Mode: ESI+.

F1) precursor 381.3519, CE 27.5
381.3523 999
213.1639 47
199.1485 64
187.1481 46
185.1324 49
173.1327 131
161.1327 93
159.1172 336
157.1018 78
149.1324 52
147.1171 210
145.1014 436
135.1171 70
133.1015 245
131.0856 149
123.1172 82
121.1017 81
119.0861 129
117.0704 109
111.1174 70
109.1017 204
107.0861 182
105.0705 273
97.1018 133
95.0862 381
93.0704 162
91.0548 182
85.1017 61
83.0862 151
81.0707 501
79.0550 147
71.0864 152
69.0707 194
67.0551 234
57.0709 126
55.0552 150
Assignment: Likely formula C28H48O2 ([M+H-2H2O]+, ion C28H45+). Confidence 0.83.
Assigned peaks: 381.3523 precursor; 213.1639 C16H21+ (loss of C12H24); 199.1485 C15H19+ (loss of C13H26); 187.1481 C14H19+ (loss of C14H26); 185.1324 C14H17+ (loss of C14H28); 173.1327 C13H17+; 161.1327 C12H17+; 159.1172 C12H15+; 157.1018 C12H13+; 149.1324 C11H17+; 147.1171 C11H15+; 145.1014 C11H13+; 135.1171 C10H15+; 133.1015 C10H13+; 131.0856 C10H11+; 123.1172 C9H15+; 121.1017 C9H13+; 119.0861 C9H11+; 117.0704 C9H9+; 111.1174 C8H15+; 109.1017 C8H13+; 107.0861 C8H11+; 105.0705 C8H9+; 97.1018 C7H13+; 95.0862 C7H11+; 93.0704 C7H9+; 91.0548 C7H7+; 85.1017 C6H13+; 83.0862 C6H11+; 81.0707 C6H9+; 79.0550 C6H7+; 71.0864 C5H11+; 69.0707 C5H9+; 67.0551 C5H7+; 57.0709 C4H9+; 55.0552 C4H7+
Chance of each structure for C28H48O2 [M+H-2H2O]+: CC(C)C(C)CCC(C)C1CCC2C3C(O)C=C4CC(O)CCC4(C)C3CCC12C: 10%; something else: 90%

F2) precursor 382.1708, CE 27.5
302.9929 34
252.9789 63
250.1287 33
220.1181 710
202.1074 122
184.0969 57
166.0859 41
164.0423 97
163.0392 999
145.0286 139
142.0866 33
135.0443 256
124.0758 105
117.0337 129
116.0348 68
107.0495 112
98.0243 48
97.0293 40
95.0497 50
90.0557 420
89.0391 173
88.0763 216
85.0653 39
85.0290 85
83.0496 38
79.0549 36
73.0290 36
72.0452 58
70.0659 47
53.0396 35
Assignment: Tentatively CC(C)(COC1OC(CO)C(O)C(O)C1O)C(O)C(=O)NCCC(=O)O or a related isomer (C15H27NO10, [M+H]+). Confidence 0.51.
Assigned peaks: 220.1181 C9H18NO5+ (loss of C6H10O5); 202.1074 C9H16NO4+ (loss of C6H12O6); 184.0969 C9H14NO3+ (loss of C6H14O7); 166.0859 C9H12NO2+; 163.0392 C9H7O3+; 145.0286 C9H5O2+; 135.0443 C8H7O2+; 124.0758 C7H10NO+; 117.0337 C8H5O+; 116.0348 C4H6NO3+; 107.0495 C7H7O+; 98.0243 C4H4NO2+; 97.0293 C5H5O2+; 95.0497 C6H7O+; 90.0557 C3H8NO2+; 89.0391 C7H5+; 88.0763 C4H10NO+; 85.0290 C4H5O2+; 72.0452 C3H6NO+; 70.0659 C4H8N+

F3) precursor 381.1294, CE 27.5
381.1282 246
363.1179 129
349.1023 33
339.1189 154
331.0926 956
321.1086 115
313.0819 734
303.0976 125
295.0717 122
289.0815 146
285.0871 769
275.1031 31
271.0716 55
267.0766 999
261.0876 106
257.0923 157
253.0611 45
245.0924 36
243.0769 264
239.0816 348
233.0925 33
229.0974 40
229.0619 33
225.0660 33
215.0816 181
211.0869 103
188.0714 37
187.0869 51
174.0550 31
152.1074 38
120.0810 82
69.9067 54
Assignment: Likely formula C17H20N2O8 ([M+H]+, ion C17H21N2O8+). Confidence 0.87.
Assigned peaks: 381.1282 precursor; 339.1189 C15H19N2O7+ (loss of C2H2O); 331.0926 C16H15N2O6+ (loss of CH6O2); 321.1086 C15H17N2O6+ (loss of C2H4O2); 313.0819 C16H13N2O5+ (loss of CH8O3); 303.0976 C15H15N2O5+ (loss of C2H6O3); 295.0717 C16H11N2O4+ (loss of CH10O4); 289.0815 C14H13N2O5+ (loss of C3H8O3); 285.0871 C15H13N2O4+ (loss of C2H8O4); 271.0716 C14H11N2O4+ (loss of C3H10O4); 267.0766 C15H11N2O3+ (loss of C2H10O5); 261.0876 C13H13N2O4+ (loss of C4H8O4); 257.0923 C14H13N2O3+ (loss of C3H8O5); 253.0611 C14H9N2O3+ (loss of C3H12O5); 243.0769 C13H11N2O3+ (loss of C4H10O5); 239.0816 C14H11N2O2+ (loss of C3H10O6); 229.0974 C13H13N2O2+ (loss of C4H8O6); 215.0816 C12H11N2O2+ (loss of C5H10O6); 211.0869 C13H11N2O+ (loss of C4H10O7); 187.0869 C11H11N2O+ (loss of C6H10O7); 120.0810 C8H10N+

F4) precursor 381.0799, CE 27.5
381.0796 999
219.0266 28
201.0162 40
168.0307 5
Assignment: Ion formula probably C15H18NaO10+. Confidence 0.89.
Assigned peaks: 381.0796 precursor; 219.0266 C9H8NaO5+ (loss of C6H10O5); 201.0162 C9H6NaO4+ (loss of C6H12O6)

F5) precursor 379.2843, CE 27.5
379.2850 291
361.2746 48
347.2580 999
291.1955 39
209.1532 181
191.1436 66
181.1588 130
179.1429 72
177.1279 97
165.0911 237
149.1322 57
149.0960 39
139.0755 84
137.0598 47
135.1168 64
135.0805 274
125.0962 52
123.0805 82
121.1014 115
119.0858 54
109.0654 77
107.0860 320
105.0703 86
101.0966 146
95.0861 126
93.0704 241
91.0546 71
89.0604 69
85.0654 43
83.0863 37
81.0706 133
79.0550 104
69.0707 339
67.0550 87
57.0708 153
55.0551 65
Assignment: Likely formula C23H38O4 ([M+H]+, ion C23H39O4+). Confidence 0.82.
Assigned peaks: 379.2850 precursor; 361.2746 C23H37O3+ (loss of H2O); 347.2580 C22H35O3+ (loss of CH4O); 209.1532 C13H21O2+ (loss of C10H18O2); 191.1436 C13H19O+ (loss of C10H20O3); 181.1588 C12H21O+ (loss of C11H18O3); 179.1429 C12H19O+; 177.1279 C12H17O+; 165.0911 C10H13O2+; 149.1322 C11H17+; 139.0755 C8H11O2+; 137.0598 C8H9O2+; 135.1168 C10H15+; 135.0805 C9H11O+; 125.0962 C8H13O+; 123.0805 C8H11O+; 121.1014 C9H13+; 119.0858 C9H11+; 109.0654 C7H9O+; 107.0860 C8H11+; 105.0703 C8H9+; 101.0966 C6H13O+; 95.0861 C7H11+; 93.0704 C7H9+; 91.0546 C7H7+; 85.0654 C5H9O+; 81.0706 C6H9+; 79.0550 C6H7+; 69.0707 C5H9+; 67.0550 C5H7+; 57.0708 C4H9+; 55.0551 C4H7+

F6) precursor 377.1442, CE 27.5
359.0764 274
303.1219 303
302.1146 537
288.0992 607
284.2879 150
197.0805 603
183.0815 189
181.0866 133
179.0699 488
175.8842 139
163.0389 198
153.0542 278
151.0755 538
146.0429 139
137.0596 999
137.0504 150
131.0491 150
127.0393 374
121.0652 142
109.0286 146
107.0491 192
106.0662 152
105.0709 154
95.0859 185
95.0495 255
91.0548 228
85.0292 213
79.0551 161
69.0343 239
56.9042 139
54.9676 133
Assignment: Likely formula C16H24O10 ([M+H]+, ion C16H25O10+). Confidence 0.84.
Assigned peaks: 288.0992 C16H16O5+•; 197.0805 C10H13O4+ (loss of C6H12O6); 183.0815 C13H11O+ (loss of C3H14O9); 181.0866 C10H13O3+ (loss of C6H12O7); 179.0699 C10H11O3+ (loss of C6H14O7); 163.0389 C9H7O3+; 153.0542 C8H9O3+; 151.0755 C9H11O2+; 137.0596 C8H9O2+; 131.0491 C9H7O+; 127.0393 C6H7O3+; 121.0652 C8H9O+; 109.0286 C6H5O2+; 107.0491 C7H7O+; 105.0709 C8H9+; 95.0859 C7H11+; 95.0495 C6H7O+; 91.0548 C7H7+; 85.0292 C4H5O2+; 79.0551 C6H7+; 69.0343 C4H5O+
Chance of each structure for C16H24O10 [M+H]+: Guaiacylglycerol 2-glucoside, COc1cc(C(O)C(CO)OC2OC(CO)C(O)C(O)C2O)ccc1O: 7%; CC12CC3(O)OC(O1)C1(CO)C3CC21OC1OC(CO)C(O)C(O)C1O: 4%; COc1cc(C(O)C(O)CO)ccc1OC1OC(CO)C(O)C(O)C1O: 3%; COc1cc(C(CO)C(O)OC2OC(CO)C(O)C(O)C2O)ccc1O: 3%; COc1cc(CC(O)C(O)OC2OC(CO)C(O)C(O)C2O)ccc1O: 3%; something else: 80%

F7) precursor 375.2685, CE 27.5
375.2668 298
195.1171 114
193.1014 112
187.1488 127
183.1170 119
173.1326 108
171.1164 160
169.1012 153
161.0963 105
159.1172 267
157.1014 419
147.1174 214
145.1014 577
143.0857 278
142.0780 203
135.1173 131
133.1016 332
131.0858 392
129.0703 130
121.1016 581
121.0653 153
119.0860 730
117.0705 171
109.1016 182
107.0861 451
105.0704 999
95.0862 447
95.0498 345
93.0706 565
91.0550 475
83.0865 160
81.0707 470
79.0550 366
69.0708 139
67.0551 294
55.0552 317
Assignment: Ion formula probably C27H35O+. Confidence 0.74.
Assigned peaks: 375.2668 precursor; 195.1171 C15H15+ (loss of C12H20O); 193.1014 C15H13+ (loss of C12H22O); 187.1488 C14H19+ (loss of C13H16O); 183.1170 C14H15+ (loss of C13H20O); 173.1326 C13H17+; 171.1164 C13H15+; 169.1012 C13H13+; 161.0963 C11H13O+; 159.1172 C12H15+; 157.1014 C12H13+; 147.1174 C11H15+; 145.1014 C11H13+; 143.0857 C11H11+; 142.0780 C11H10+•; 135.1173 C10H15+; 133.1016 C10H13+; 131.0858 C10H11+; 129.0703 C10H9+; 121.1016 C9H13+; 121.0653 C8H9O+; 119.0860 C9H11+; 117.0705 C9H9+; 109.1016 C8H13+; 107.0861 C8H11+; 105.0704 C8H9+; 95.0862 C7H11+; 95.0498 C6H7O+; 93.0706 C7H9+; 91.0550 C7H7+; 83.0865 C6H11+; 81.0707 C6H9+; 79.0550 C6H7+; 69.0708 C5H9+; 67.0551 C5H7+; 55.0552 C4H7+
Chance of each structure: 3-hydroxy-10'-apo-alpha-carotenal, CC(C=CC=O)=CC=CC=C(C)C=CC=C(C)C=CC1C(C)=CC(O)CC1(C)C as [M+H-H2O]+: 13%; CC(C=CC=O)=CC=CC=C(C)C=CC=C(C)C=CC1C(C)=CC=CC1(C)C as [M+H]+ (in silico): 9%; something else: 78%

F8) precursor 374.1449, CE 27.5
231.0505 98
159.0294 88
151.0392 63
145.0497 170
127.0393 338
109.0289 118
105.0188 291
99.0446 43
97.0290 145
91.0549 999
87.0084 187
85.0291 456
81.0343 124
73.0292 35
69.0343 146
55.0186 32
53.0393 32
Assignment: Tentatively O=C(O)CC(=O)OCC1OC(OCc2ccccc2)C(O)C(O)C1O or a related isomer (C16H20O9, [M+NH4]+). Class: Organooxygen compounds. Confidence 0.55.
Assigned peaks: 231.0505 C9H11O7+ (loss of C7H13NO2); 159.0294 C6H7O5+; 151.0392 C8H7O3+; 145.0497 C6H9O4+; 127.0393 C6H7O3+; 109.0289 C6H5O2+; 105.0188 C3H5O4+; 99.0446 C5H7O2+; 97.0290 C5H5O2+; 91.0549 C7H7+; 87.0084 C3H3O3+; 85.0291 C4H5O2+; 81.0343 C5H5O+; 69.0343 C4H5O+
Chance of each structure for C16H20O9 [M+NH4]+: O=C(O)CC(=O)OCC1OC(OCc2ccccc2)C(O)C(O)C1O: 55%; something else: 45%

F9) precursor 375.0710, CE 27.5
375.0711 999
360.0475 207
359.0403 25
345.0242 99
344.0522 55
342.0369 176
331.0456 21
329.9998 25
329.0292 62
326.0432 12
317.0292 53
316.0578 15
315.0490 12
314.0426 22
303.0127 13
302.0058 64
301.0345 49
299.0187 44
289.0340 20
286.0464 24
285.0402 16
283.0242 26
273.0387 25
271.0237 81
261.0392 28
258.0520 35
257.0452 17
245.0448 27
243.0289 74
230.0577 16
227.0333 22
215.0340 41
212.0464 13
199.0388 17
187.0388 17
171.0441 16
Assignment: Tentatively COc1cc2c(=O)oc3c(OC)c(OC)c(O)c4c(=O)oc(c1OC)c2c34 or a related isomer (C18H14O9, [M+H]+). Confidence 0.51.
Assigned peaks: 375.0711 precursor; 360.0475 C17H12O9+•; 359.0403 C17H11O9+ (loss of CH4); 345.0242 C16H9O9+ (loss of C2H6); 344.0522 C17H12O8+•; 342.0369 C17H10O8+•; 331.0456 C16H11O8+ (loss of C2H4O); 329.0292 C16H9O8+ (loss of C2H6O); 317.0292 C15H9O8+ (loss of C3H6O); 314.0426 C16H10O7+•; 301.0345 C15H9O7+ (loss of C3H6O2); 289.0340 C14H9O7+ (loss of C4H6O2); 285.0402 C15H9O6+ (loss of C3H6O3); 261.0392 C13H9O6+ (loss of C5H6O3); 258.0520 C14H10O5+•; 257.0452 C14H9O5+ (loss of C4H6O4); 245.0448 C13H9O5+ (loss of C5H6O4); 243.0289 C13H7O5+ (loss of C5H8O4); 215.0340 C12H7O4+ (loss of C6H8O5); 199.0388 C12H7O3+ (loss of C6H8O6); 187.0388 C11H7O3+ (loss of C7H8O6); 171.0441 C11H7O2+

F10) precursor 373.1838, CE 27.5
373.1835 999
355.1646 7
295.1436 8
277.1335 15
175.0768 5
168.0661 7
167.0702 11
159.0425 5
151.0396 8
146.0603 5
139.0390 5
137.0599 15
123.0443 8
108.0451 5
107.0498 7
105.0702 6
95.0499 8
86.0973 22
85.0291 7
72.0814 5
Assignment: Fragments with one fitting formula: 168.0661 C8H10NO3+, 139.0390 C7H7O3+, 123.0443 C7H7O2+, 108.0451 C6H6NO+, 107.0498 C7H7O+, 105.0702 C8H9+, 95.0499 C6H7O+, 85.0291 C4H5O2+, 72.0814 C4H10N+. No confident formula. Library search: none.

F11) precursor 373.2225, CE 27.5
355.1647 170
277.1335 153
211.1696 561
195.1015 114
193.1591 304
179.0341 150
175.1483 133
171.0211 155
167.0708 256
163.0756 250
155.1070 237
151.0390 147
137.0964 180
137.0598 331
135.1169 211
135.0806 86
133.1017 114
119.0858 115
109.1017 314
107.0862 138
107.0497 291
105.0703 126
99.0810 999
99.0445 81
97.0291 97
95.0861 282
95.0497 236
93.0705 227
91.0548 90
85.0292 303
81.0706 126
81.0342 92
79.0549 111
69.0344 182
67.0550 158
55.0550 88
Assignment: Likely formula C19H32O7 ([M+H]+, ion C19H33O7+). Confidence 0.79.
Assigned peaks: 211.1696 C13H23O2+ (loss of C6H10O5); 195.1015 C11H15O3+ (loss of C8H18O4); 193.1591 C13H21O+ (loss of C6H12O6); 179.0341 C9H7O4+ (loss of C10H26O3); 175.1483 C13H19+ (loss of C6H14O7); 167.0708 C9H11O3+; 163.0756 C10H11O2+; 155.1070 C9H15O2+; 151.0390 C8H7O3+; 137.0964 C9H13O+; 137.0598 C8H9O2+; 135.1169 C10H15+; 135.0806 C9H11O+; 133.1017 C10H13+; 119.0858 C9H11+; 109.1017 C8H13+; 107.0862 C8H11+; 107.0497 C7H7O+; 105.0703 C8H9+; 99.0810 C6H11O+; 99.0445 C5H7O2+; 97.0291 C5H5O2+; 95.0861 C7H11+; 95.0497 C6H7O+; 93.0705 C7H9+; 91.0548 C7H7+; 85.0292 C4H5O2+; 81.0706 C6H9+; 81.0342 C5H5O+; 79.0549 C6H7+; 69.0344 C4H5O+; 67.0550 C5H7+; 55.0550 C4H7+

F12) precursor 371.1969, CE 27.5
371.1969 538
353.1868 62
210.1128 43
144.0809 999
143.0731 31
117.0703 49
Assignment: Tentatively COC(=O)C1C(O)OC(C)C2CN3CCc4c([nH]c5ccccc45)C3CC21 or a related isomer (C21H26N2O4, [M+H]+). Confidence 0.51.
Assigned peaks: 371.1969 precursor; 353.1868 C21H25N2O3+ (loss of H2O); 210.1128 C11H16NO3+ (loss of C10H11NO); 144.0809 C10H10N+; 117.0703 C9H9+
Chance of each structure for C21H26N2O4 [M+H]+: COC(=O)C1C(O)OC(C)C2CN3CCc4c([nH]c5ccccc45)C3CC21: 40%; something else: 60%

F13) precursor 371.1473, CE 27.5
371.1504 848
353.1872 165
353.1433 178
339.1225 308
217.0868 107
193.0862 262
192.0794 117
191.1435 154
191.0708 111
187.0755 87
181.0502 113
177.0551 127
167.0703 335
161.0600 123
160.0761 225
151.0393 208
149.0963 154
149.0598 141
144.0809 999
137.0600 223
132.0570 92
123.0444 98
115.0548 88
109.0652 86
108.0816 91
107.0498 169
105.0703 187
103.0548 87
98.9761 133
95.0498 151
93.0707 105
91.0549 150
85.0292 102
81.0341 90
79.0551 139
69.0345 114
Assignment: Mass differences fit CH4O to 339.1225. Fragments with one fitting formula: 149.0963 C10H13O+, 144.0809 C10H10N+, 123.0444 C7H7O2+, 115.0548 C9H7+, 109.0652 C7H9O+, 108.0816 C7H10N+, 107.0498 C7H7O+, 105.0703 C8H9+, 103.0548 C8H7+, 95.0498 C6H7O+, 93.0707 C7H9+, 91.0549 C7H7+, 81.0341 C5H5O+. No confident formula. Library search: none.

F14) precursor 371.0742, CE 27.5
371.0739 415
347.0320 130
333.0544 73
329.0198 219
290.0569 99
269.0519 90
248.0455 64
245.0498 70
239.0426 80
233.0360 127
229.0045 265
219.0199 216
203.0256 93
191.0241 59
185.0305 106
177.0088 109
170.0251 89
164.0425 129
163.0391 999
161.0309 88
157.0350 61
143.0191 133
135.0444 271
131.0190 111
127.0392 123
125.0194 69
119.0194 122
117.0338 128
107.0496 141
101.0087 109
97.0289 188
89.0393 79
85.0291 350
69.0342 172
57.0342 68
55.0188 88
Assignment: Fragments with one fitting formula: 127.0392 C6H7O3+, 107.0496 C7H7O+, 97.0289 C5H5O2+, 89.0393 C7H5+, 85.0291 C4H5O2+, 69.0342 C4H5O+, 57.0342 C3H5O+. No confident formula. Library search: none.

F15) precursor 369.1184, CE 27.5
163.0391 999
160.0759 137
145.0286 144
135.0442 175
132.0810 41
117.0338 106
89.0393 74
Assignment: Likely formula C17H20O9 ([M+H]+, ion C17H21O9+). Confidence 0.96.
Assigned peaks: 163.0391 C9H7O3+; 145.0286 C9H5O2+; 135.0442 C8H7O2+; 117.0338 C8H5O+; 89.0393 C7H5+
Chance of each structure for C17H20O9 [M+H]+: Methyl chlorogenate, COC(=O)C1(O)CC(O)C(O)C(OC(=O)C=Cc2ccc(O)c(O)c2)C1: 30%; Methyl-4-O-caffeoylquinate, COC(=O)C1(O)CC(O)C(OC(=O)C=Cc2ccc(O)c(O)c2)C(O)C1: 11%; 3-O-caffeoyl-1-methylquinic acid, COC1(C(=O)O)CC(O)C(O)C(OC(=O)C=Cc2ccc(O)c(O)c2)C1: 7%; COC1(C(=O)O)CC(O)C(OC(=O)C=Cc2ccc(O)c(O)c2)C(O)C1: 3%; COC1(C(=O)O)CCC(OC(=O)C=Cc2ccc(O)c(O)c2)C(O)C1O: 3%; something else: 46%

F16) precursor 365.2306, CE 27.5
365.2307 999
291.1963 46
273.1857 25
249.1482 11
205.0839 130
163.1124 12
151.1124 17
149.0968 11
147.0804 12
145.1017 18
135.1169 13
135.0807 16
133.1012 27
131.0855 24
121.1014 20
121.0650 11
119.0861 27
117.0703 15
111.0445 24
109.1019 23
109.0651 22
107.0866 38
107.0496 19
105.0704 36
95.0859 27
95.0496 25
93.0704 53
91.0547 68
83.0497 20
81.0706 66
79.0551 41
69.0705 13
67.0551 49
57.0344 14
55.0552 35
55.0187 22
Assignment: Fragments with one fitting formula: 163.1124 C11H15O+, 151.1124 C10H15O+, 149.0968 C10H13O+, 145.1017 C11H13+, 135.1169 C10H15+, 135.0807 C9H11O+, 133.1012 C10H13+, 131.0855 C10H11+, 121.1014 C9H13+, 121.0650 C8H9O+, 119.0861 C9H11+, 117.0703 C9H9+, 111.0445 C6H7O2+, 109.1019 C8H13+, 109.0651 C7H9O+, 107.0496 C7H7O+, 105.0704 C8H9+, 95.0859 C7H11+, 95.0496 C6H7O+, 93.0704 C7H9+, 91.0547 C7H7+, 83.0497 C5H7O+, 81.0706 C6H9+, 69.0705 C5H9+. No confident formula. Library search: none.

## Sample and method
Study organism: Nyssa sinensis
Instrument: Q Exactive
Title: Reference metabolome of Nyssa sinensis, several tissues, redundant spectra removed
